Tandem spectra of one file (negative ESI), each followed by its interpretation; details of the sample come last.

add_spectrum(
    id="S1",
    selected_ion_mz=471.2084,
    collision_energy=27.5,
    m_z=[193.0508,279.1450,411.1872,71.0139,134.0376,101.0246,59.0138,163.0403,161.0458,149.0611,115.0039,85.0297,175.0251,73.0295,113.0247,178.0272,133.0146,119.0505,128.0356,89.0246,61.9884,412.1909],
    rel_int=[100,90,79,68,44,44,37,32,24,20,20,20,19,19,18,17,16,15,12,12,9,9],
    assignment=["C10H9O4-","C12H23O7-","C17H31O11-","C3H3O2-","C8H6O2-•","C4H5O3-","C2H3O2-","C9H7O3-","C6H9O5-","C9H9O2-","C4H3O4-","C4H5O2-","C6H7O6-","C3H5O2-","C5H5O3-","C9H6O4-•","C4H5O5-","C8H7O-","","C3H5O3-","",""]
)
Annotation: Ion C19H35O13-, likely [M+CH3COO]- of C17H32O11; structure open. Likely class: Fatty Acyls.

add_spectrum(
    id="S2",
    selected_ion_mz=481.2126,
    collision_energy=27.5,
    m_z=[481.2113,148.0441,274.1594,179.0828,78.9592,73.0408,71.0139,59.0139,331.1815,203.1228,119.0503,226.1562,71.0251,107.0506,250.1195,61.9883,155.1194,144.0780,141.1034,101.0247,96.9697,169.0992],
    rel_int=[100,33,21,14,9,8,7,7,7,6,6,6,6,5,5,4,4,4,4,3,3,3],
    assignment=["C22H33N4O6S- precursor","C5H10NO2S-","","C9H11N2O2-","","C2H5N2O-","C3H3O2-","C2H3O2-","C14H27N4O3S-","C9H19N2OS-","C8H7O-","C11H20N3O2-","C2H3N2O-","C7H7O-","C12H16N3O3-","","C8H15N2O-","C5H10N3O2-","C7H13N2O-","C4H5O3-","","C8H13N2O2-"]
)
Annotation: Tentative composition C22H33N4O6S-.

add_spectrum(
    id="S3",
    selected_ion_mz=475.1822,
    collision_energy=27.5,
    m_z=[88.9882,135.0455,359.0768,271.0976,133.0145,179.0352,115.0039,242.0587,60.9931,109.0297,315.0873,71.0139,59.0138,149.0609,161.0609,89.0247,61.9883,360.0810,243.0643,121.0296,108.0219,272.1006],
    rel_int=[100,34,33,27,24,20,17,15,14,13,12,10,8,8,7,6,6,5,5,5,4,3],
    assignment=["C2HO4-","C8H7O2-","C18H15O8-","","C4H5O5-","C9H7O4-","C4H3O4-","C14H10O4-•","CHO3-","C6H5O2-","","C3H3O2-","C2H3O2-","C9H9O2-","C10H9O2-","C3H5O3-","","","","C7H5O2-","",""]
)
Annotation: Tentative composition C21H31O12-.

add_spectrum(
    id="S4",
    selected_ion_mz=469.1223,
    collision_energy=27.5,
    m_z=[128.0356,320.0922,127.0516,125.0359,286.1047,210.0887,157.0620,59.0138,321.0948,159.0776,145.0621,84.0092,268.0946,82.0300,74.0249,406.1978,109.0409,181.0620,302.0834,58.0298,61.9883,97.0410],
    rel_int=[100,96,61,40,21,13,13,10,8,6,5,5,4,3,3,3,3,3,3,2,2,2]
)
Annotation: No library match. Formula: undetermined. Fragments with one fitting formula: 159.0776 C6H11N2O3-, 157.0620 C6H9N2O3-, 145.0621 C5H9N2O3-, 128.0356 C5H6NO3-, 127.0516 C5H7N2O2-, 125.0359 C5H5N2O2-, 59.0138 C2H3O2-.

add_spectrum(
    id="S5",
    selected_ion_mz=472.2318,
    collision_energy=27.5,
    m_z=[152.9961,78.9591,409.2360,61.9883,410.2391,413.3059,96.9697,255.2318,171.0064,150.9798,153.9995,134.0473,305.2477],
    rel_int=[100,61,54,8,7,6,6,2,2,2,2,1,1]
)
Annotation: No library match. Ranked ion formulas (unconfirmed): C19H39NO10P-, score 0.78. Assuming C19H39NO10P-: fragments: 152.9961 C3H6O5P-, 96.9697 H2O4P-, 78.9591 O3P-.

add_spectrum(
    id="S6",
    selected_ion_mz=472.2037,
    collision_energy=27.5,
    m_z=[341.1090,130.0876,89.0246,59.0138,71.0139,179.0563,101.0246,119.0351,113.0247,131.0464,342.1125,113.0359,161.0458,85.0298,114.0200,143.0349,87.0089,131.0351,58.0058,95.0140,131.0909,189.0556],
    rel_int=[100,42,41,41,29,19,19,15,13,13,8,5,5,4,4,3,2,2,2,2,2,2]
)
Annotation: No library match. Formula: undetermined. Fragments with one fitting formula: 130.0876 C6H12NO2-, 113.0247 C5H5O3-, 101.0246 C4H5O3-, 89.0246 C3H5O3-, 71.0139 C3H3O2-, 59.0138 C2H3O2-. Commonly read as 89.0246 (lactate), though other structures fit.

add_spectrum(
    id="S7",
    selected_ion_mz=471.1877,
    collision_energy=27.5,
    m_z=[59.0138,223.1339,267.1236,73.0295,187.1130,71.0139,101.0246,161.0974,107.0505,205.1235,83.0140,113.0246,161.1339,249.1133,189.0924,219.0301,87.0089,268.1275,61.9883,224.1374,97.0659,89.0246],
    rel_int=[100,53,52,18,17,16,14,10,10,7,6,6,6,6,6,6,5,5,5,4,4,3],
    assignment=["C2H3O2-","C13H19O3-","C14H19O5-","C3H5O2-","C13H15O-","C3H3O2-","C4H5O3-","C11H13O-","C7H7O-","C13H17O2-","C4H3O2-","C5H5O3-","C12H17-","C14H17O4-","C12H13O2-","C11H7O5-","C3H3O3-","","","","",""]
)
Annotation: Ion C22H31O11-, likely [M-H]- of C22H32O11; structure open.

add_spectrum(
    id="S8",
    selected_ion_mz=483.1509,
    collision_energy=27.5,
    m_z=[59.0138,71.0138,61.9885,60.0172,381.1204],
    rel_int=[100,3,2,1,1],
    assignment=["C2H3O2-","","","",""]
)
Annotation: Tentative composition C22H27O12-.

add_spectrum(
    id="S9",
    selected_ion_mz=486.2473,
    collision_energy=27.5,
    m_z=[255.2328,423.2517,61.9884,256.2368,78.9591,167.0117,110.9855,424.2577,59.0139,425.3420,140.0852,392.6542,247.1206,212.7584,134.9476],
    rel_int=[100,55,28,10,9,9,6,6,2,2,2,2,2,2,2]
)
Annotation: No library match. Ranked ion formulas (unconfirmed): C20H41NO10P-, score 0.84. Assuming C20H41NO10P-: assigned ions: 255.2328 C16H31O2-, 167.0117 C4H8O5P-, 110.9855 CH4O4P-, 78.9591 O3P-.

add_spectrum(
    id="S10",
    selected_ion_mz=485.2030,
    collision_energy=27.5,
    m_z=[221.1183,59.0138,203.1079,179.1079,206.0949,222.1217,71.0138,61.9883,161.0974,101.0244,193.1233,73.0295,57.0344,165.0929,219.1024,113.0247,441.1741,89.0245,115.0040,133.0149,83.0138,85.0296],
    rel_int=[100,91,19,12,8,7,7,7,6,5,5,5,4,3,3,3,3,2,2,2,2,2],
    assignment=["C13H17O3-","C2H3O2-","C13H15O2-","C11H15O2-","","","C3H3O2-","","C11H13O-","C4H5O3-","C12H17O2-","C3H5O2-","","","","","","","","","",""]
)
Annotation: Tentative composition C23H33O11-.

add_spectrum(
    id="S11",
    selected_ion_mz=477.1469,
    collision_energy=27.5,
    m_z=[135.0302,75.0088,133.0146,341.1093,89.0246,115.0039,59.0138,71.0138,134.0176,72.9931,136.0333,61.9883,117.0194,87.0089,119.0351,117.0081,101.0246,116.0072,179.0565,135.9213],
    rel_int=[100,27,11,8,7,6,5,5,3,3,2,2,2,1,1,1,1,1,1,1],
    assignment=["C4H7O5-","C2H3O3-","C4H5O5-","C12H21O11-","C3H5O3-","C4H3O4-","C2H3O2-","C3H3O2-","","","","","","","","","","","",""]
)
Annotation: Tentative composition C16H29O16-.

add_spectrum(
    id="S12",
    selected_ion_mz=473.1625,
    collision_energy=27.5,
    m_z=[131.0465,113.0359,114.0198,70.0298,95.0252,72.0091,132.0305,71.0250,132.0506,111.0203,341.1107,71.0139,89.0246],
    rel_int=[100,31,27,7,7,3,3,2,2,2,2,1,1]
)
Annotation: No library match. Formula: undetermined. Fragments with one fitting formula: 114.0198 C4H4NO3-, 113.0359 C4H5N2O2-, 95.0252 C4H3N2O-, 70.0298 C3H4NO-.

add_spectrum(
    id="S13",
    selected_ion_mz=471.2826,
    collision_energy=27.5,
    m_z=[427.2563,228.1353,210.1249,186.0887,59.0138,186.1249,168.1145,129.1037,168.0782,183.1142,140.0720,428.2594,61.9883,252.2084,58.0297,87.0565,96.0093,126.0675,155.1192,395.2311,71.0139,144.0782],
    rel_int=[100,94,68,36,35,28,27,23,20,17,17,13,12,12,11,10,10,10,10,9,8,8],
    assignment=["C20H35N4O6-","C10H18N3O3-","C10H16N3O2-","C7H12N3O3-","C2H3O2-","C8H16N3O2-","C8H14N3O-","C6H13N2O-","C7H10N3O2-","C9H15N2O2-","C7H10NO2-","","","C14H26N3O-","C2H4NO-","C3H7N2O-","C4H2NO2-","C5H8N3O-","C8H15N2O-","C19H31N4O5-","C3H3O2-","C5H10N3O2-"]
)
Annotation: Tentative composition C22H39N4O7-.

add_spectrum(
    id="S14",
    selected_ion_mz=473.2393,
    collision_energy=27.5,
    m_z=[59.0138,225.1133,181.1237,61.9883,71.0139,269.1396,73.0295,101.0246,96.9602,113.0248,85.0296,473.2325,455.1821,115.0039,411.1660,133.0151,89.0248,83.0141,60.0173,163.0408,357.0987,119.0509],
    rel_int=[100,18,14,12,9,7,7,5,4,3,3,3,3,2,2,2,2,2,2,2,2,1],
    assignment=["C2H3O2-","C12H17O4-","C11H17O2-","","C3H3O2-","C14H21O5-","C3H5O2-","C4H5O3-","","","","","","","","","","","","","",""]
)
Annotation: Tentative composition C23H37O10-.

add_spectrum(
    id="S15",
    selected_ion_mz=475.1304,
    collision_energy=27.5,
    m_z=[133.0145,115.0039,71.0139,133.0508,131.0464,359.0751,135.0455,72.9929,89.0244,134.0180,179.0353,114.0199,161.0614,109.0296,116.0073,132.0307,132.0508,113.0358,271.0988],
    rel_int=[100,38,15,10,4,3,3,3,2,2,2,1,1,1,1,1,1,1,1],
    assignment=["C4H5O5-","C4H3O4-","C3H3O2-","C5H9O4-","","","","","","","","","","","","","","",""]
)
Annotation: Tentative composition C16H27O16-.

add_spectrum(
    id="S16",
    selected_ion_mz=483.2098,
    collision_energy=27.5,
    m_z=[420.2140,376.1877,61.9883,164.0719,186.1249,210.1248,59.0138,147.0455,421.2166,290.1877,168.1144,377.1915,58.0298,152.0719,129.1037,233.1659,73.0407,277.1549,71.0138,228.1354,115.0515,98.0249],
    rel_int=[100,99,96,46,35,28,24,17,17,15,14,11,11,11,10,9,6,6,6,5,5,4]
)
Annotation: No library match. Ranked ion formulas (unconfirmed): C21H31N4O9-, score 0.16. Fragments with one fitting formula: 168.1144 C8H14N3O-, 152.0719 C8H10NO2-, 129.1037 C6H13N2O-, 73.0407 C2H5N2O-, 71.0138 C3H3O2-, 59.0138 C2H3O2-, 58.0298 C2H4NO-.

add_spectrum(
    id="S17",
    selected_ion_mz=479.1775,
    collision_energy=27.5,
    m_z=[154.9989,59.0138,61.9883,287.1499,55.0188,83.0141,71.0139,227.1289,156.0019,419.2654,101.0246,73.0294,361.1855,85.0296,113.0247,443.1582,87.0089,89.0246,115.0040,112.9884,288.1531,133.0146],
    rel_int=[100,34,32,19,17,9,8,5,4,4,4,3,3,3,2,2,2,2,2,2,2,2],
    assignment=["","C2H3O2-","","C14H23O6-","C3H3O-","C4H3O2-","C3H3O2-","C12H19O4-","","","","","","","","","","","","","",""]
)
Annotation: Tentative composition C20H31O13-.

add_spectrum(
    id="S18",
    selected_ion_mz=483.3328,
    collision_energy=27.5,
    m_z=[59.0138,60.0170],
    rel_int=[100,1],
    assignment=["C2H3O2-",""]
)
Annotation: Tentative composition C27H47O7-.

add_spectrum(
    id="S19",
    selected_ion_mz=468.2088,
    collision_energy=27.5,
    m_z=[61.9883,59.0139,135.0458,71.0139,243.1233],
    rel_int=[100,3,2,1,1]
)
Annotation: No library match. Ranked ion formulas (unconfirmed): C19H34NO12-, score 0.86.

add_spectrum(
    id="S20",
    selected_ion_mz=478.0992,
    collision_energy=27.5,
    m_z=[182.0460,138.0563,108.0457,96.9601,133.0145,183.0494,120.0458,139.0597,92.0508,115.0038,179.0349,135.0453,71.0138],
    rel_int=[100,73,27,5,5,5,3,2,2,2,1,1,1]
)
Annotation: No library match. Formula: undetermined. Fragments with one fitting formula: 138.0563 C7H8NO2-, 108.0457 C6H6NO-.

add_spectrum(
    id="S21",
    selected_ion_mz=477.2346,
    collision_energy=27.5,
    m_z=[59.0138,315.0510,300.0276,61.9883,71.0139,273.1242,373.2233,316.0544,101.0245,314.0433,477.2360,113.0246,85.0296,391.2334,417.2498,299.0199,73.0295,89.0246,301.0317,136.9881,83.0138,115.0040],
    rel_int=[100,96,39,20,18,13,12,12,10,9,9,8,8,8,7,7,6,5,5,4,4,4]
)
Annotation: Tentative composition C22H37O11-. Some main peaks are unassigned, so the spectrum may be mixed.

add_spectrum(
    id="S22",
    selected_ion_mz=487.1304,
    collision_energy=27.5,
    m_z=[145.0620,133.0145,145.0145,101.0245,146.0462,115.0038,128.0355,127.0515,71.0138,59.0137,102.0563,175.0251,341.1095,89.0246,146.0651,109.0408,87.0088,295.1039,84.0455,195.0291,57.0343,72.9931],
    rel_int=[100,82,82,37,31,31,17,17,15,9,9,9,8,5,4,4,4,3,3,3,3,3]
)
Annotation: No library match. Formula: undetermined. Fragments with one fitting formula: 145.0620 C5H9N2O3-, 128.0355 C5H6NO3-, 127.0515 C5H7N2O2-, 115.0038 C4H3O4-, 102.0563 C4H8NO2-, 101.0245 C4H5O3-, 89.0246 C3H5O3-, 71.0138 C3H3O2-, 59.0137 C2H3O2-.

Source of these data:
Organism listed for the study: Carica papaya
Acquired on: Q Exactive
Title: Reference metabolome of Carica papaya, several tissues, redundant spectra removed
